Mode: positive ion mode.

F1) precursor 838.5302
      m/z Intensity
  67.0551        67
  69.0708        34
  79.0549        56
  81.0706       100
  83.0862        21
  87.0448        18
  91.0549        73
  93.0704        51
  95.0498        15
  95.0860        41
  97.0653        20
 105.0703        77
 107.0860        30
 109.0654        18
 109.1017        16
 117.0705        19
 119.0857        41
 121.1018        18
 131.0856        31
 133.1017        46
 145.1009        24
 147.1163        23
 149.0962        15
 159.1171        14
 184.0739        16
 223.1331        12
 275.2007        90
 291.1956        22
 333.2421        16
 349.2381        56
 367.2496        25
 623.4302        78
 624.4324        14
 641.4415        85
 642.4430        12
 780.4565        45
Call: Tentative composition C45H76NO13+. Energy setting: 27.5.
Annotated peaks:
  641.4415 = C39H61O7+
  367.2496 = C21H35O5+
  349.2381 = C21H33O4+
  333.2421 = C21H33O3+
  291.1956 = C18H27O3+
  275.2007 = C18H27O2+
  223.1331 = C13H19O3+
  184.0739 = C9H12O4+•
  159.1171 = C12H15+
  149.0962 = C10H13O+
  147.1163 = C11H15+
  145.1009 = C11H13+
  133.1017 = C10H13+
  131.0856 = C10H11+
  121.1018 = C9H13+
  119.0857 = C9H11+
  117.0705 = C9H9+
  109.1017 = C8H13+
  109.0654 = C7H9O+
  107.0860 = C8H11+
  105.0703 = C8H9+
  97.0653 = C6H9O+
  95.0860 = C7H11+
  95.0498 = C6H7O+
  93.0704 = C7H9+
  91.0549 = C7H7+
  87.0448 = C4H7O2+
  83.0862 = C6H11+
  81.0706 = C6H9+
  79.0549 = C6H7+
  69.0708 = C5H9+
  67.0551 = C5H7+

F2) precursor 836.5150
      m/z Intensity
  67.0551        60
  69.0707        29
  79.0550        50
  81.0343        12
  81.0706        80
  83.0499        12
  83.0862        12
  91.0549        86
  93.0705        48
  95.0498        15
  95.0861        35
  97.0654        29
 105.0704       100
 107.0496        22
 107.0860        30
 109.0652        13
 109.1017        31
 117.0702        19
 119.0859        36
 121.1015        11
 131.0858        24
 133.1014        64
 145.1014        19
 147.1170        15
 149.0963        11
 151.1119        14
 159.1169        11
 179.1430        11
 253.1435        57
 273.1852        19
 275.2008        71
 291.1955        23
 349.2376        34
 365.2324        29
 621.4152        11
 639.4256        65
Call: Likely formula C45H70O13 ([M+NH4]+, ion C45H74NO13+). Energy setting: 27.5.
Annotated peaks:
  639.4256 = C39H59O7+
  365.2324 = C21H33O5+
  349.2376 = C21H33O4+
  291.1955 = C18H27O3+
  275.2008 = C18H27O2+
  273.1852 = C18H25O2+
  253.1435 = C14H21O4+
  179.1430 = C12H19O+
  159.1169 = C12H15+
  151.1119 = C10H15O+
  149.0963 = C10H13O+
  147.1170 = C11H15+
  145.1014 = C11H13+
  133.1014 = C10H13+
  131.0858 = C10H11+
  121.1015 = C9H13+
  119.0859 = C9H11+
  117.0702 = C9H9+
  109.1017 = C8H13+
  109.0652 = C7H9O+
  107.0860 = C8H11+
  107.0496 = C7H7O+
  105.0704 = C8H9+
  97.0654 = C6H9O+
  95.0861 = C7H11+
  95.0498 = C6H7O+
  93.0705 = C7H9+
  91.0549 = C7H7+
  83.0862 = C6H11+
  83.0499 = C5H7O+
  81.0706 = C6H9+
  81.0343 = C5H5O+
  79.0550 = C6H7+
  69.0707 = C5H9+
  67.0551 = C5H7+

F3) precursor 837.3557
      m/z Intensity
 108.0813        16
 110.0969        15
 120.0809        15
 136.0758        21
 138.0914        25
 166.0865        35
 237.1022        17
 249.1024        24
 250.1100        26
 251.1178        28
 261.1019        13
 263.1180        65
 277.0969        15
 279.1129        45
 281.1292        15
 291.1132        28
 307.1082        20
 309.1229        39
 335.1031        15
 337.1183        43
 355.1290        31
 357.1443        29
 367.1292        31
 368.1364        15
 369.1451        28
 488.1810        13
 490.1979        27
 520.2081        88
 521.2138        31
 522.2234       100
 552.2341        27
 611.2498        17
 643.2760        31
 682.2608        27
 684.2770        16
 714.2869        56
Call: Tentative composition C42H53N4O14+. Energy setting: 27.5.
Annotated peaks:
  714.2869 = C35H44N3O13+
  684.2770 = C34H42N3O12+
  682.2608 = C34H40N3O12+
  552.2341 = C29H34N3O8+
  522.2234 = C28H32N3O7+
  520.2081 = C28H30N3O7+
  490.1979 = C27H28N3O6+
  488.1810 = C27H26N3O6+
  369.1451 = C20H21N2O5+
  368.1364 = C20H20N2O5+•
  367.1292 = C20H19N2O5+
  357.1443 = C19H21N2O5+
  355.1290 = C19H19N2O5+
  337.1183 = C19H17N2O4+
  335.1031 = C19H15N2O4+
  309.1229 = C18H17N2O3+
  307.1082 = C18H15N2O3+
  291.1132 = C18H15N2O2+
  281.1292 = C17H17N2O2+
  279.1129 = C17H15N2O2+
  277.0969 = C17H13N2O2+
  263.1180 = C17H15N2O+
  261.1019 = C17H13N2O+
  251.1178 = C16H15N2O+
  250.1100 = C16H14N2O+•
  249.1024 = C16H13N2O+
  237.1022 = C15H13N2O+
  166.0865 = C9H12NO2+
  138.0914 = C8H12NO+
  136.0758 = C8H10NO+
  120.0809 = C8H10N+
  110.0969 = C7H12N+
  108.0813 = C7H10N+

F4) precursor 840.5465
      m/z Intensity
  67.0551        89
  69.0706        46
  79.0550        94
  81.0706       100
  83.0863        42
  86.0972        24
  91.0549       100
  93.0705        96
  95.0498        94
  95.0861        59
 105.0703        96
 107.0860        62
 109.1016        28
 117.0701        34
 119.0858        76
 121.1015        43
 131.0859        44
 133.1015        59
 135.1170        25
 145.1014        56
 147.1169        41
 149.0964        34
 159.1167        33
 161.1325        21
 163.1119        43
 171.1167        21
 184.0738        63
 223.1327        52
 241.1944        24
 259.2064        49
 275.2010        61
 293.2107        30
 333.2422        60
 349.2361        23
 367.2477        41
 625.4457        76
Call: Low-mass fragments fit 171.1167 C13H15+, 163.1119 C11H15O+, 161.1325 C12H17+, 159.1167 C12H15+, 149.0964 C10H13O+, 147.1169 C11H15+, 145.1014 C11H13+, 135.1170 C10H15+, 133.1015 C10H13+, 131.0859 C10H11+, 121.1015 C9H13+, 119.0858 C9H11+, 117.0701 C9H9+, 109.1016 C8H13+, 107.0860 C8H11+, 105.0703 C8H9+, 95.0861 C7H11+. Energy setting: 27.5.

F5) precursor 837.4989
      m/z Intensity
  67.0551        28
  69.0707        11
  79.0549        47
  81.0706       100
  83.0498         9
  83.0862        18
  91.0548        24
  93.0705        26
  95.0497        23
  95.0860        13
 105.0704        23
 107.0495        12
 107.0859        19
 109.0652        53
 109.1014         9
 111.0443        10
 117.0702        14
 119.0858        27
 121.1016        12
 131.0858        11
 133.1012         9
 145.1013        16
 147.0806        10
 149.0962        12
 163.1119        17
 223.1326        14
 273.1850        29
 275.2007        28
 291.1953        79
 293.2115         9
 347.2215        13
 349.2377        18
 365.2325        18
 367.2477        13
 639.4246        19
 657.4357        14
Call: Tentative composition C45H73O14+. Energy setting: 27.5.
Annotated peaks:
  657.4357 = C39H61O8+
  639.4246 = C39H59O7+
  367.2477 = C21H35O5+
  365.2325 = C21H33O5+
  349.2377 = C21H33O4+
  347.2215 = C21H31O4+
  293.2115 = C18H29O3+
  291.1953 = C18H27O3+
  275.2007 = C18H27O2+
  273.1850 = C18H25O2+
  223.1326 = C13H19O3+
  163.1119 = C11H15O+
  149.0962 = C10H13O+
  147.0806 = C10H11O+
  145.1013 = C11H13+
  133.1012 = C10H13+
  131.0858 = C10H11+
  121.1016 = C9H13+
  119.0858 = C9H11+
  117.0702 = C9H9+
  111.0443 = C6H7O2+
  109.1014 = C8H13+
  109.0652 = C7H9O+
  107.0859 = C8H11+
  107.0495 = C7H7O+
  105.0704 = C8H9+
  95.0860 = C7H11+
  95.0497 = C6H7O+
  93.0705 = C7H9+
  91.0548 = C7H7+
  83.0862 = C6H11+
  83.0498 = C5H7O+
  81.0706 = C6H9+
  79.0549 = C6H7+
  69.0707 = C5H9+
  67.0551 = C5H7+

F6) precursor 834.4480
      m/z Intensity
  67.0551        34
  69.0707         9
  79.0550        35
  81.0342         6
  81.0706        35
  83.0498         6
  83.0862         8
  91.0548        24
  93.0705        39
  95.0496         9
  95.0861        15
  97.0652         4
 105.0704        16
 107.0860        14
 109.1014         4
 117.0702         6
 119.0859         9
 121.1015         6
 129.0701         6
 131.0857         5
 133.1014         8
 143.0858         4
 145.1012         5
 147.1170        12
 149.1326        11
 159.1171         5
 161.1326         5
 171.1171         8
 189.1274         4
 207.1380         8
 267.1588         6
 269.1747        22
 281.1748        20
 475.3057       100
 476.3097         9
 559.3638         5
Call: Likely formula C40H64O17 ([M+NH4]+, ion C40H68NO17+). Energy setting: 27.5.
Annotated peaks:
  559.3638 = C33H51O7+
  475.3057 = C28H43O6+
  281.1748 = C16H25O4+
  269.1747 = C15H25O4+
  267.1588 = C15H23O4+
  207.1380 = C13H19O2+
  171.1171 = C13H15+
  161.1326 = C12H17+
  159.1171 = C12H15+
  149.1326 = C11H17+
  147.1170 = C11H15+
  145.1012 = C11H13+
  133.1014 = C10H13+
  131.0857 = C10H11+
  129.0701 = C10H9+
  121.1015 = C9H13+
  119.0859 = C9H11+
  117.0702 = C9H9+
  107.0860 = C8H11+
  105.0704 = C8H9+
  97.0652 = C6H9O+
  95.0861 = C7H11+
  95.0496 = C6H7O+
  93.0705 = C7H9+
  91.0548 = C7H7+
  83.0862 = C6H11+
  83.0498 = C5H7O+
  81.0706 = C6H9+
  81.0342 = C5H5O+
  79.0550 = C6H7+
  69.0707 = C5H9+
  67.0551 = C5H7+

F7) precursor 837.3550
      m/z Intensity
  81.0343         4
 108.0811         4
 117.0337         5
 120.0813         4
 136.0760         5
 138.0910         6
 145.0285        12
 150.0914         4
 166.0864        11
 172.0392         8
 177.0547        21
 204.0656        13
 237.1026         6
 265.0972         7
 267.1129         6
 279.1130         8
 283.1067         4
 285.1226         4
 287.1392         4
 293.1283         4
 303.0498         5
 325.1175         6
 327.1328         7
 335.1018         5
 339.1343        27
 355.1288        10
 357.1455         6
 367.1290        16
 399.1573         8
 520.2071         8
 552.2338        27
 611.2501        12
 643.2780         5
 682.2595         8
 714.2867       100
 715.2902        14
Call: Low-mass fragments fit 138.0910 C8H12NO+, 136.0760 C8H10NO+. Energy setting: 27.5.

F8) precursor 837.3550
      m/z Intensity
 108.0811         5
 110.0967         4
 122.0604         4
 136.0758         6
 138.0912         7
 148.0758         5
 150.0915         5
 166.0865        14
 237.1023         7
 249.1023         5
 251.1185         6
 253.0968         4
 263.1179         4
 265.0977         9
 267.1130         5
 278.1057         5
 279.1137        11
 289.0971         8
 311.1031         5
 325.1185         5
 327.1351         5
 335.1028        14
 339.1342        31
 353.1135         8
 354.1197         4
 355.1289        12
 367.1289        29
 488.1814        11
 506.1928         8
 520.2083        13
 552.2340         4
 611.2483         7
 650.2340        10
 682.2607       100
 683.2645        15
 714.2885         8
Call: Likely formula C42H52N4O14 ([M+H]+, ion C42H53N4O14+). Energy setting: 27.5.
Annotated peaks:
  714.2885 = C35H44N3O13+
  682.2607 = C34H40N3O12+
  650.2340 = C33H36N3O11+
  552.2340 = C29H34N3O8+
  520.2083 = C28H30N3O7+
  506.1928 = C27H28N3O7+
  488.1814 = C27H26N3O6+
  367.1289 = C20H19N2O5+
  355.1289 = C19H19N2O5+
  354.1197 = C16H20NO8+
  353.1135 = C19H17N2O5+
  339.1342 = C19H19N2O4+
  335.1028 = C19H15N2O4+
  327.1351 = C18H19N2O4+
  325.1185 = C18H17N2O4+
  311.1031 = C17H15N2O4+
  289.0971 = C18H13N2O2+
  279.1137 = C17H15N2O2+
  267.1130 = C16H15N2O2+
  265.0977 = C16H13N2O2+
  263.1179 = C17H15N2O+
  253.0968 = C15H13N2O2+
  251.1185 = C16H15N2O+
  249.1023 = C16H13N2O+
  237.1023 = C15H13N2O+
  166.0865 = C9H12NO2+
  150.0915 = C9H12NO+
  148.0758 = C9H10NO+
  138.0912 = C8H12NO+
  136.0758 = C8H10NO+
  122.0604 = C7H8NO+
  110.0967 = C7H12N+
  108.0811 = C7H10N+

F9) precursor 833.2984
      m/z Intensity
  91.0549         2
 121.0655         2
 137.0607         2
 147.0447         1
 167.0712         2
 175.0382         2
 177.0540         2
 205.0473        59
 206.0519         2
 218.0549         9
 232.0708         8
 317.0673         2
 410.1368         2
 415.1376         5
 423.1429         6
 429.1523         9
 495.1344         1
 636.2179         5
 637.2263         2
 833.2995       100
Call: Likely formula C42H50O16 ([M+Na]+, ion C42H50NaO16+). Energy setting: 27.5.
Candidates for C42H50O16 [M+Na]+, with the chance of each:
  COc1cc(C(O)C(CO)Oc2c(OC)cc(C(O)C(CO)Oc3c(OC)cc(C4Oc5c(OC)cc(C=CCO)cc5C4CO)cc3OC)cc2OC)ccc1O 50%
  COc1cc(C(O)C(CO)Oc2c(OC)cc(C3OCC4C(c5cc(OC)c(OC(CO)C(O)c6ccc(O)c(OC)c6)c(OC)c5)OCC34)cc2OC)ccc1O 5%
  Phyllostadimer A, COc1cc(C(O)C2COC(c3cc(OC)c(O)c(OC)c3)C(C3COC(C(O)c4ccc(O)c(OC)c4)COC3c3cc(OC)c(O)c(OC)c3)CO2)ccc1O 4%
  COc1cc(C(O)C(CO)Oc2c(OC)cc(C3OCC4C(c5cc(OC)c(OC(CO)C(O)c6cccc(O)c6OC)c(OC)c5)OCC34)cc2OC)ccc1O 4%
  something else 37%
Annotated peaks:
  833.2995 = C42H50NaO16+ (precursor)
  429.1523 = C21H26NaO8+
  423.1429 = C22H24NaO7+
  415.1376 = C20H24NaO8+
  232.0708 = C11H13NaO4+•
  218.0549 = C10H11NaO4+•
  205.0473 = C9H10NaO4+

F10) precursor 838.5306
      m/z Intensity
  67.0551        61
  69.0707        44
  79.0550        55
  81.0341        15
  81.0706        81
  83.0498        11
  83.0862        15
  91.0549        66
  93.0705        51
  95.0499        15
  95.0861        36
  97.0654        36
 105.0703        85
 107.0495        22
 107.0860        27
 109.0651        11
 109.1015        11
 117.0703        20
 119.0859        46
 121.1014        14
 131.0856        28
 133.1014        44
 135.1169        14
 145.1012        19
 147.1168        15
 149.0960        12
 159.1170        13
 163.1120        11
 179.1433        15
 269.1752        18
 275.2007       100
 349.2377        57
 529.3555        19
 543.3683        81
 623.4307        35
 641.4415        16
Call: Tentative composition C45H76NO13+. Energy setting: 27.5.
Annotated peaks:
  641.4415 = C39H61O7+
  543.3683 = C33H51O6+
  349.2377 = C21H33O4+
  275.2007 = C18H27O2+
  269.1752 = C15H25O4+
  179.1433 = C12H19O+
  163.1120 = C11H15O+
  159.1170 = C12H15+
  149.0960 = C10H13O+
  147.1168 = C11H15+
  145.1012 = C11H13+
  135.1169 = C10H15+
  133.1014 = C10H13+
  131.0856 = C10H11+
  121.1014 = C9H13+
  119.0859 = C9H11+
  117.0703 = C9H9+
  109.1015 = C8H13+
  109.0651 = C7H9O+
  107.0860 = C8H11+
  107.0495 = C7H7O+
  105.0703 = C8H9+
  97.0654 = C6H9O+
  95.0861 = C7H11+
  95.0499 = C6H7O+
  93.0705 = C7H9+
  91.0549 = C7H7+
  83.0862 = C6H11+
  83.0498 = C5H7O+
  81.0706 = C6H9+
  81.0341 = C5H5O+
  79.0550 = C6H7+
  69.0707 = C5H9+
  67.0551 = C5H7+

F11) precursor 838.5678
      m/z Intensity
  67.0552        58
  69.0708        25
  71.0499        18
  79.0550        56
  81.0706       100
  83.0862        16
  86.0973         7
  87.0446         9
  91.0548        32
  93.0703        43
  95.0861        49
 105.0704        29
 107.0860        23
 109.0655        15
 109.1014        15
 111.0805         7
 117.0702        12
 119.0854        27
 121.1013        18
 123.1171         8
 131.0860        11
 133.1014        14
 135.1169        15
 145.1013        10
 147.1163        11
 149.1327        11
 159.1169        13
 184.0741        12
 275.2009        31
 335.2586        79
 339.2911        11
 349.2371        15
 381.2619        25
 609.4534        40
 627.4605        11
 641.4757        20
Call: Low-mass fragments fit 159.1169 C12H15+, 149.1327 C11H17+, 145.1013 C11H13+, 135.1169 C10H15+, 133.1014 C10H13+, 131.0860 C10H11+, 123.1171 C9H15+, 121.1013 C9H13+, 119.0854 C9H11+, 117.0702 C9H9+, 111.0805 C7H11O+, 109.1014 C8H13+, 107.0860 C8H11+, 105.0704 C8H9+, 95.0861 C7H11+, 93.0703 C7H9+, 91.0548 C7H7+, 87.0446 C4H7O2+. Possible markers: 91.0548 (benzyl or tropylium). Energy setting: 27.5.

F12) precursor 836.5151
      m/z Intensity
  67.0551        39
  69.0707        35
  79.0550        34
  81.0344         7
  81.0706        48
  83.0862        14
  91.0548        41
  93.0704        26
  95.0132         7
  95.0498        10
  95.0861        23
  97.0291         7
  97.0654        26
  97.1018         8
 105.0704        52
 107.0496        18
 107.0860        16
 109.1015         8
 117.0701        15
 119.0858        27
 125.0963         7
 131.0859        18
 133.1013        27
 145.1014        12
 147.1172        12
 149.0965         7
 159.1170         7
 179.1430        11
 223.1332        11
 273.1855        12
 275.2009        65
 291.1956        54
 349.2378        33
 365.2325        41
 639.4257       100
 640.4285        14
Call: Likely formula C45H70O13 ([M+NH4]+, ion C45H74NO13+). Energy setting: 27.5.
Annotated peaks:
  639.4257 = C39H59O7+
  365.2325 = C21H33O5+
  349.2378 = C21H33O4+
  291.1956 = C18H27O3+
  275.2009 = C18H27O2+
  273.1855 = C18H25O2+
  223.1332 = C13H19O3+
  179.1430 = C12H19O+
  159.1170 = C12H15+
  149.0965 = C10H13O+
  147.1172 = C11H15+
  145.1014 = C11H13+
  133.1013 = C10H13+
  131.0859 = C10H11+
  125.0963 = C8H13O+
  119.0858 = C9H11+
  117.0701 = C9H9+
  109.1015 = C8H13+
  107.0860 = C8H11+
  107.0496 = C7H7O+
  105.0704 = C8H9+
  97.1018 = C7H13+
  97.0654 = C6H9O+
  97.0291 = C5H5O2+
  95.0861 = C7H11+
  95.0498 = C6H7O+
  95.0132 = C5H3O2+
  93.0704 = C7H9+
  91.0548 = C7H7+
  83.0862 = C6H11+
  81.0706 = C6H9+
  81.0344 = C5H5O+
  79.0550 = C6H7+
  69.0707 = C5H9+
  67.0551 = C5H7+

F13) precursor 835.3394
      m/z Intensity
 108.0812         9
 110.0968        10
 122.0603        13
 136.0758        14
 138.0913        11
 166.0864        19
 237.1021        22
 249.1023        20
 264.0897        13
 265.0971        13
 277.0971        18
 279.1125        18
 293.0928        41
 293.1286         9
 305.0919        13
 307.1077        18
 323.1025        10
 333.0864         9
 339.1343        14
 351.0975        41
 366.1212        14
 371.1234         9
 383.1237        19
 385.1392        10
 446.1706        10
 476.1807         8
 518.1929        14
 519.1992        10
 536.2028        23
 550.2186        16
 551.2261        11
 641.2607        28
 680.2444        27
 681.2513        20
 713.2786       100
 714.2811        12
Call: Likely formula C42H50N4O14 ([M+H]+, ion C42H51N4O14+). Energy setting: 27.5.
Annotated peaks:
  713.2786 = C35H43N3O13+•
  680.2444 = C34H38N3O12+
  551.2261 = C29H33N3O8+•
  550.2186 = C29H32N3O8+
  536.2028 = C28H30N3O8+
  519.1992 = C25H31N2O10+
  518.1929 = C28H28N3O7+
  446.1706 = C25H24N3O5+
  385.1392 = C20H21N2O6+
  383.1237 = C20H19N2O6+
  371.1234 = C19H19N2O6+
  366.1212 = C20H18N2O5+•
  351.0975 = C19H15N2O5+
  339.1343 = C19H19N2O4+
  333.0864 = C19H13N2O4+
  323.1025 = C18H15N2O4+
  307.1077 = C18H15N2O3+
  305.0919 = C18H13N2O3+
  293.1286 = C18H17N2O2+
  293.0928 = C17H13N2O3+
  279.1125 = C17H15N2O2+
  277.0971 = C17H13N2O2+
  265.0971 = C16H13N2O2+
  264.0897 = C16H12N2O2+•
  249.1023 = C16H13N2O+
  237.1021 = C15H13N2O+
  166.0864 = C9H12NO2+
  138.0913 = C8H12NO+
  136.0758 = C8H10NO+
  122.0603 = C7H8NO+
  110.0968 = C7H12N+
  108.0812 = C7H10N+

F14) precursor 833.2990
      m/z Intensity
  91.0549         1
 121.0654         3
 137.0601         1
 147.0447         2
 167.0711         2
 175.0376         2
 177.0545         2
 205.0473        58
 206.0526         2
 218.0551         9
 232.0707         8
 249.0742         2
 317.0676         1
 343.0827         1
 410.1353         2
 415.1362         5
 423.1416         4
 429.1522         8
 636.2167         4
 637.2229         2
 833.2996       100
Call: Likely formula C42H50O16 ([M+Na]+, ion C42H50NaO16+). Energy setting: 27.5.
Candidates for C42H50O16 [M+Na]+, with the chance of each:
  COc1cc(C(O)C(CO)Oc2c(OC)cc(C(O)C(CO)Oc3c(OC)cc(C4Oc5c(OC)cc(C=CCO)cc5C4CO)cc3OC)cc2OC)ccc1O 50%
  COc1cc(C(O)C(CO)Oc2c(OC)cc(C3OCC4C(c5cc(OC)c(OC(CO)C(O)c6ccc(O)c(OC)c6)c(OC)c5)OCC34)cc2OC)ccc1O 5%
  Phyllostadimer A, COc1cc(C(O)C2COC(c3cc(OC)c(O)c(OC)c3)C(C3COC(C(O)c4ccc(O)c(OC)c4)COC3c3cc(OC)c(O)c(OC)c3)CO2)ccc1O 4%
  COc1cc(C(O)C(CO)Oc2c(OC)cc(C3OCC4C(c5cc(OC)c(OC(CO)C(O)c6cccc(O)c6OC)c(OC)c5)OCC34)cc2OC)ccc1O 4%
  something else 37%
Annotated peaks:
  833.2996 = C42H50NaO16+ (precursor)
  429.1522 = C21H26NaO8+
  423.1416 = C22H24NaO7+
  415.1362 = C20H24NaO8+
  232.0707 = C11H13NaO4+•
  218.0551 = C10H11NaO4+•
  205.0473 = C9H10NaO4+
  121.0654 = C8H9O+

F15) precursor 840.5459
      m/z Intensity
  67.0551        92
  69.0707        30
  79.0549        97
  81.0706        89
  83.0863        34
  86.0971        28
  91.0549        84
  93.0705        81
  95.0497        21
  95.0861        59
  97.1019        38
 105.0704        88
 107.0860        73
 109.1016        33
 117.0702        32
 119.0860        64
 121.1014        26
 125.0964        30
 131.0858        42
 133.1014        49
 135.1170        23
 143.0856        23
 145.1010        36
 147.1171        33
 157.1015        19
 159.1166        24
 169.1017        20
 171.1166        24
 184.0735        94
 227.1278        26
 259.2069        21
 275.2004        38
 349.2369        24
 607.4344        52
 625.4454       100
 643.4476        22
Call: Low-mass fragments fit 171.1166 C13H15+, 169.1017 C13H13+, 159.1166 C12H15+, 157.1015 C12H13+, 147.1171 C11H15+, 145.1010 C11H13+, 143.0856 C11H11+, 135.1170 C10H15+, 133.1014 C10H13+, 131.0858 C10H11+, 125.0964 C8H13O+, 121.1014 C9H13+, 119.0860 C9H11+, 117.0702 C9H9+, 109.1016 C8H13+, 107.0860 C8H11+, 105.0704 C8H9+, 95.0861 C7H11+, 95.0497 C6H7O+, 91.0549 C7H7+. Possible markers: 91.0549 (benzyl or tropylium). Energy setting: 27.5.

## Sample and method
Source given for the study: Persicaria chinensis
Acquired on: Q Exactive
Study: Reference metabolome of Persicaria chinensis, several tissues, redundant spectra removed
